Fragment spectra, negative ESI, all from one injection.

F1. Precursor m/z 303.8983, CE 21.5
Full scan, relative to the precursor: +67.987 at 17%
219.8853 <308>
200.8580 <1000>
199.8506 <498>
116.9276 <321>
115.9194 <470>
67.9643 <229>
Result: Reads as inorganic or metal-containing ion. This scan alone may not settle the call. Retention time: 1001 s.

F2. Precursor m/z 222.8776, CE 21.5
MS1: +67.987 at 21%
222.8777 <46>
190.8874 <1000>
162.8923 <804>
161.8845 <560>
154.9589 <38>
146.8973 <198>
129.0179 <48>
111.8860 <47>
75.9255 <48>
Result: Reads as inorganic or metal-containing ion. Retention time: 1001 s.

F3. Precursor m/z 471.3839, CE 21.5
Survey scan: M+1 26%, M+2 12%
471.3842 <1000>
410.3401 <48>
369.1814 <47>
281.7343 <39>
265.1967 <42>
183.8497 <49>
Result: Ion formula probably C31H51O3-. Retention time: 1001 s.

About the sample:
Source: Solanum lycopersicum
Acquired on: Thermo Q Exactive Plus Orbitrap
Treatment: hypoxia (48 h waterlogging)
Method: C30 reversed phase, negative mode
Extract: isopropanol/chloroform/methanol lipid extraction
Strain: Moneymaker
Material: roots
Sample: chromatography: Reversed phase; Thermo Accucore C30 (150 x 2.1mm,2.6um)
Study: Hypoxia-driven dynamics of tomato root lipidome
